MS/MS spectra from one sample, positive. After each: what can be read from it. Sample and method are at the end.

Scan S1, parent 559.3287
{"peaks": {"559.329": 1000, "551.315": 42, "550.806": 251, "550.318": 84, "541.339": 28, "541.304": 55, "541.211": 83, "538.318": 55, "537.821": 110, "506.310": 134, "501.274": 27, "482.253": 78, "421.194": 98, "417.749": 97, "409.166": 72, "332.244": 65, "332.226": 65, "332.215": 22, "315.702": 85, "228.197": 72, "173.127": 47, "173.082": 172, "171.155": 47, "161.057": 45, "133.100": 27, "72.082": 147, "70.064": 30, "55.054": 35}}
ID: Fragments with one fitting formula: 72.082 C4H10N+, 70.064 C4H8N+, 55.054 C4H7+. RT = 5.2 min

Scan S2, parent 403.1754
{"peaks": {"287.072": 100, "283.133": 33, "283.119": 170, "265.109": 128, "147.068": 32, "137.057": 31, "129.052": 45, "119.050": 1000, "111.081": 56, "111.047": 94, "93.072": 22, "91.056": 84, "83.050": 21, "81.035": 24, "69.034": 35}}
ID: C22H27O7+; most likely C22H26O7 as [M+H]+. No structure assigned. RT = 5.3 min.
Fragment ions: 91.056: C7H7+ | 111.081: C7H11O+ | 119.050: C8H7O+ | 265.109: C14H17O5+ loss of C8H10O2 | 283.119: C14H19O6+ loss of C8H8O | 287.072: C19H11O3+ loss of C3H16O4

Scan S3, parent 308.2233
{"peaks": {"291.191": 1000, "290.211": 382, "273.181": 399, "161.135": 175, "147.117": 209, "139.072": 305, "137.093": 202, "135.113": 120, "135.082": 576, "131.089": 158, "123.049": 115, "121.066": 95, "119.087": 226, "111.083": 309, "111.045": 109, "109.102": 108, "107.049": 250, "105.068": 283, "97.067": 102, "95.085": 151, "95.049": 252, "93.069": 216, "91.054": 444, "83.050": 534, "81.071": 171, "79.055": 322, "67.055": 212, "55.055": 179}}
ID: Composition C18H30NO3+; not identified further. RT = 5.1 min.
Fragment ions: 55.055: C4H7+ | 67.055: C5H7+ | 79.055: C6H7+ | 81.071: C6H9+ | 83.050: C5H7O+ | 91.054: C7H7+ | 93.069: C7H9+ | 95.049: C6H7O+ | 95.085: C7H11+ | 107.049: C7H7O+ | 109.102: C8H13+ loss of C10H17NO3 | 111.045: C6H7O2+ loss of C12H23NO | 119.087: C9H11+ loss of C9H19NO3 | 121.066: C8H9O+ loss of C10H21NO2 | 135.082: C9H11O+ loss of C9H19NO2 | 147.117: C11H15+ loss of C7H15NO3 | 290.211: C18H28NO2+ loss of H2O

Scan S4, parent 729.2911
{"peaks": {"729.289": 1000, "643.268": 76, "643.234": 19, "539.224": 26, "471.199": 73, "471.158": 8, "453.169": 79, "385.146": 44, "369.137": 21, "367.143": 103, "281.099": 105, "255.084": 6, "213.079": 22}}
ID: Tentative composition C32H50NaO17+. Another ion of the same compound would help confirm this. RT = 5.2 min.
Fragment ions: 255.084: C10H16NaO6+ | 367.143: C18H23O8+ | 471.158: C14H31O17+ | 471.199: C24H32NaO8+ | 539.224: C19H39O17+ loss of C13H11Na | 729.289: precursor

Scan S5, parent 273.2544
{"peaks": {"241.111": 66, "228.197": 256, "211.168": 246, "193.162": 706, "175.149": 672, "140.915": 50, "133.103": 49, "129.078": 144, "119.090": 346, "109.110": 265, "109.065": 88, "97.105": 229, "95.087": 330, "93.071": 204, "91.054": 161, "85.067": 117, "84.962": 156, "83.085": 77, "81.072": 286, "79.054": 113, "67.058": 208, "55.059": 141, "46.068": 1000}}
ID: Neutral losses: C2H7N to 228.197. Fragments with one fitting formula: 83.085 C6H11+. RT = 5.1 min

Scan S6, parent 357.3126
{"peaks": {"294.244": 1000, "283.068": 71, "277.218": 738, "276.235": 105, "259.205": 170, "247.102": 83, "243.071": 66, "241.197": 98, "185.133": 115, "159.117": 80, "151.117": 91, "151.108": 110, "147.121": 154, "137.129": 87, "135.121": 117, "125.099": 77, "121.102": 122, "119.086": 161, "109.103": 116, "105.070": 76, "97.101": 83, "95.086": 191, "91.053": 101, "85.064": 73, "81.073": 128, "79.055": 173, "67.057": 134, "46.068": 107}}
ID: Tentative composition C20H41N2O3+. The call may need more than this one scan. RT = 5.3 min.
Fragment ions: 79.055: C6H7+ | 85.064: C5H9O+ | 91.053: C7H7+ | 95.086: C7H11+ | 97.101: C7H13+ | 105.070: C8H9+ | 109.103: C8H13+ | 119.086: C9H11+ | 121.102: C9H13+ | 151.108: C5H15N2O3+ | 159.117: C12H15+ loss of C8H26N2O3 | 185.133: C14H17+ loss of C6H24N2O3 | 259.205: C13H27N2O3+ loss of C7H14 | 276.235: C18H30NO+ loss of C2H11NO2 | 294.244: C18H32NO2+ loss of C2H9NO
Structure candidates for C20H40N2O3 [M+H]+, most likely first: carboxymethyl-dimethyl-[3-(tridecanoylamino)propyl]azanium, CCCCCCCCCCCCC(=O)NCCC[N+](C)(C)CC(=O)[O-] (0.18) | 2,5-diaminopentanoic acid pentadecanoic acid, CCCCCCCCCCCCCCC(=O)NC(CCCN)C(=O)O (0.12) | other (0.70)

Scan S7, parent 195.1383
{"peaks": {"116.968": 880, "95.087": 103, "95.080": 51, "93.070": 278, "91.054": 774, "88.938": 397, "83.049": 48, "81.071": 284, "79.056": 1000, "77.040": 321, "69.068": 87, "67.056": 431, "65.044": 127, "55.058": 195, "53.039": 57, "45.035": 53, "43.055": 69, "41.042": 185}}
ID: C12H19O2+; most likely C12H18O2 as [M+H]+. No structure assigned. RT = 5.1 min.
Fragment ions: 43.055: C3H7+ loss of C9H12O2 | 45.035: C2H5O+ loss of C10H14O | 53.039: C4H5+ loss of C8H14O2 | 77.040: C6H5+ loss of C6H14O2 | 79.056: C6H7+ loss of C6H12O2 | 81.071: C6H9+ loss of C6H10O2 | 83.049: C5H7O+ loss of C7H12O | 91.054: C7H7+ loss of C5H12O2 | 93.070: C7H9+ loss of C5H10O2 | 95.087: C7H11+ loss of C5H8O2

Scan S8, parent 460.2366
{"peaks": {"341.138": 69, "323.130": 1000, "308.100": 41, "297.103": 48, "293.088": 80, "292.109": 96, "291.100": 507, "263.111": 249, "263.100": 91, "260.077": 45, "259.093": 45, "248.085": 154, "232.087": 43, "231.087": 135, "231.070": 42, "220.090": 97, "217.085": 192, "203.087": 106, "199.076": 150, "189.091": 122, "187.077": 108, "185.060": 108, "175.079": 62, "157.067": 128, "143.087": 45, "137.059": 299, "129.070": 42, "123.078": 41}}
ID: C25H34NO7+; most likely C25H30O7 as [M+NH4]+. No structure assigned. RT = 5.1 min.
Fragment ions: 129.070: C10H9+ | 137.059: C8H9O2+ | 143.087: C11H11+ | 157.067: C11H9O+ | 185.060: C12H9O2+ | 187.077: C12H11O2+ | 189.091: C12H13O2+ | 199.076: C13H11O2+ | 203.087: C16H11+ | 217.085: C13H13O3+ | 231.087: C10H15O6+ | 260.077: C10H14NO7+ | 263.111: C11H19O7+ loss of C14H15N | 341.138: C20H21O5+ loss of C5H13NO2
Structure candidates for C25H30O7 [M+NH4]+, most likely first: COc1cc(C2Oc3c(OC)cc(C=CCO)cc3C2COC(=O)CC(C)C)ccc1O (in silico) (0.16) | other (0.84)

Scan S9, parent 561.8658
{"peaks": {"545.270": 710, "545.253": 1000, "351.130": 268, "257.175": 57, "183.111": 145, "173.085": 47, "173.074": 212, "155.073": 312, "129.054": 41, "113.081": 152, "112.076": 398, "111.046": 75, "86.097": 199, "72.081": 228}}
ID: Fragments with one fitting formula: 111.046 C6H7O2+, 86.097 C5H12N+, 72.081 C4H10N+. Commonly read as 86.097 (leucine or isoleucine immonium), though other structures fit. RT = 5.3 min

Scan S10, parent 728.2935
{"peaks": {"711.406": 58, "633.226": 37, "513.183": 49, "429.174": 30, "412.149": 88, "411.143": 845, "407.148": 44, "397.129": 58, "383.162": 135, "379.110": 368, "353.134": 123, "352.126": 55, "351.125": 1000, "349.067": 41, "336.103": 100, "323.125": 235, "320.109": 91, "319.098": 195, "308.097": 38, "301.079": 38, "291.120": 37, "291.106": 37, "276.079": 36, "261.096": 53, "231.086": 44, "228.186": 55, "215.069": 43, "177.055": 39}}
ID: Tentative formulas, best first: C37H46NO14+ (score 0.12, explains 97%). RT = 5.1 min

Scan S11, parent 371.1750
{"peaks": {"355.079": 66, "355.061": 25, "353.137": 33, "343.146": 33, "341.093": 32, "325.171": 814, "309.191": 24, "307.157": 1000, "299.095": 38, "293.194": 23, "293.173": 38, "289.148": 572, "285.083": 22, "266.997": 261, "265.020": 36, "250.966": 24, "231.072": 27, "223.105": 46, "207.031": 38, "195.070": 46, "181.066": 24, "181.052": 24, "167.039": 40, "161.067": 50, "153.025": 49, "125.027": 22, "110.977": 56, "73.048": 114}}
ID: Tentative composition C22H24N2NaO2+. Another ion of the same compound would help confirm this. RT = 5.2 min.
Fragment ions: 325.171: C21H22N2Na+ loss of CH2O2

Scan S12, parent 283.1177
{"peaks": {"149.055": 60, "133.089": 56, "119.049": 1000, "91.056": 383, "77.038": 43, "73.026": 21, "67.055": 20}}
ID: Tentative composition C14H19O6+. RT = 5.3 min.
Fragment ions: 77.038: C6H5+ | 91.056: C7H7+ loss of C7H12O6 | 119.049: C8H7O+ loss of C6H12O5

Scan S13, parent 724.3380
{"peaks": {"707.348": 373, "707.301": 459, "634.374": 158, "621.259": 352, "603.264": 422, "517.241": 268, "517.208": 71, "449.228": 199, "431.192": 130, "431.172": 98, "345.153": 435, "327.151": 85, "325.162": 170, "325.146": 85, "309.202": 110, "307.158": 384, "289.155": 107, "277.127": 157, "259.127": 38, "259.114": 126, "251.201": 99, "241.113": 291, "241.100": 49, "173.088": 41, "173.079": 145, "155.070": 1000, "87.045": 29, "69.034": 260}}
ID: Composition C32H54NO17+; not identified further. Class: Carboxylic acids and derivatives. This scan alone may not settle the call. RT = 5.2 min.
Fragment ions: 69.034: C4H5O+ | 155.070: C8H11O3+ | 241.100: C19H13+ | 251.201: C16H27O2+ | 259.114: C19H15O+ | 277.127: C12H21O7+ | 325.146: C20H21O4+ | 325.162: C24H21O+ | 431.192: C20H31O10+ | 603.264: C28H43O14+ loss of C4H11NO3 | 621.259: C31H41O13+ loss of CH13NO4

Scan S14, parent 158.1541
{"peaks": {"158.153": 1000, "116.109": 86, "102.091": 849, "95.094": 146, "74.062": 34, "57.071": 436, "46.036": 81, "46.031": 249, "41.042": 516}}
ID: C9H20NO+; most likely C9H19NO as [M+H]+. No structure assigned. This scan alone may not settle the call. RT = 5.2 min.
Fragment ions: 57.071: C4H9+ loss of C5H11NO | 74.062: C3H8NO+ loss of C6H12 | 102.091: C5H12NO+ loss of C4H8 | 158.153: precursor
Structure candidates for C9H19NO [M+H]+, most likely first: N,N-dibutylformamide, CCCCN(C=O)CCCC (0.35) | other (0.65)

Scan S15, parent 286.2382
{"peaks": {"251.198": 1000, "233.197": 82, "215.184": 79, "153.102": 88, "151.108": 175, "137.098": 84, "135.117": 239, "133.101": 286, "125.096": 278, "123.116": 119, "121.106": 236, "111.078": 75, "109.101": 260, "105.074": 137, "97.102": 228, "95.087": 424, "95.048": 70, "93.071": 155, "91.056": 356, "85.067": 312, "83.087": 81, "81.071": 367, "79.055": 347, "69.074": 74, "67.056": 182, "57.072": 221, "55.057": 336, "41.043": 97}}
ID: Composition C16H32NO3+; not identified further. RT = 5.2 min.
Fragment ions: 67.056: C5H7+ | 79.055: C6H7+ | 81.071: C6H9+ | 83.087: C6H11+ | 93.071: C7H9+ loss of C9H23NO3 | 95.048: C6H7O+ loss of C10H25NO2 | 95.087: C7H11+ loss of C9H21NO3 | 97.102: C7H13+ loss of C9H19NO3 | 109.101: C8H13+ loss of C8H19NO3 | 123.116: C9H15+ loss of C7H17NO3 | 125.096: C8H13O+ loss of C8H19NO2 | 133.101: C10H13+ loss of C6H19NO3 | 135.117: C10H15+ loss of C6H17NO3 | 137.098: C9H13O+ loss of C7H19NO2

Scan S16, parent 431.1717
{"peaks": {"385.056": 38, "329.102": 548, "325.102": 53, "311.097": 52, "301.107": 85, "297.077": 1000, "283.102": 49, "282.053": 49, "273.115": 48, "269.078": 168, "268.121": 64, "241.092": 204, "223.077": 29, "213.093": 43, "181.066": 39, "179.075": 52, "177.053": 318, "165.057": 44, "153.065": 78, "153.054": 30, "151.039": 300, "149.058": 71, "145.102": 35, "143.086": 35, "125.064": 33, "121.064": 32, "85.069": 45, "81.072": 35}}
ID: C23H27O8+; most likely C23H26O8 as [M+H]+. No structure assigned. RT = 5.1 min.
Fragment ions: 151.039: C8H7O3+ | 165.057: C9H9O3+ | 213.093: C14H13O2+ | 241.092: C8H17O8+ loss of C15H10 | 273.115: C16H17O4+ loss of C7H10O4 | 297.077: C17H13O5+ loss of C6H14O3 | 301.107: C17H17O5+ loss of C6H10O3 | 329.102: C18H17O6+ loss of C5H10O2
Structure candidates for C23H26O8 [M+H]+, most likely first: COc1cc(C(=O)C(COC(=O)CC(C)C)c2cc(C=O)cc(OC)c2O)ccc1O (0.07) | Tenellic acid C, COc1c(C(CC(C)C)OC(C)=O)ccc(Oc2c(O)cc(C)cc2C=O)c1C(=O)O (0.06) | other (0.87)

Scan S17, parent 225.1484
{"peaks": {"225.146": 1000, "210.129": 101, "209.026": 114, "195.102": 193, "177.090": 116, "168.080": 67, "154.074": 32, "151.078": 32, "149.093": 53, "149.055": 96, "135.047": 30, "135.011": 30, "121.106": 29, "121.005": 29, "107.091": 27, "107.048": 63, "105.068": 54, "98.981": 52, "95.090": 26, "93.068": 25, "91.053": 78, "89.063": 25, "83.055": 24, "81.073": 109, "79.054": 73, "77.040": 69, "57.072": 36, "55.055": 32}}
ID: Fragments with one fitting formula: 57.072 C4H9+, 55.055 C4H7+. RT = 5.2 min

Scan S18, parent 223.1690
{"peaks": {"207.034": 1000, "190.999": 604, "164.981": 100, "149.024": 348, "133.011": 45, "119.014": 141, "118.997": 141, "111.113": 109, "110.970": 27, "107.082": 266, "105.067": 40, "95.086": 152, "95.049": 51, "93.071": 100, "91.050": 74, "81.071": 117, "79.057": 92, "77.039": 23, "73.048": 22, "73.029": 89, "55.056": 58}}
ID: Tentative composition C14H23O2+. Much of the strong signal is not assigned to this ion. RT = 5.3 min

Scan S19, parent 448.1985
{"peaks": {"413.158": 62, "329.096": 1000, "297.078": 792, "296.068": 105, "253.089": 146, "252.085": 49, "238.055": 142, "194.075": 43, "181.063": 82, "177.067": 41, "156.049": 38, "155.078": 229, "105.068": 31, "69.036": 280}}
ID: Tentative composition C23H30NO8+. Another ion of the same compound would help confirm this. Much of the strong signal is not assigned to this ion. RT = 5.1 min

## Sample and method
Source given for the study: unidentified soil organisms
Acquired on: TripleTOF 5600
Method: positive mode, TripleTOF 5600
Material: soil
Project: Nitrogen deposition soil samples
Repository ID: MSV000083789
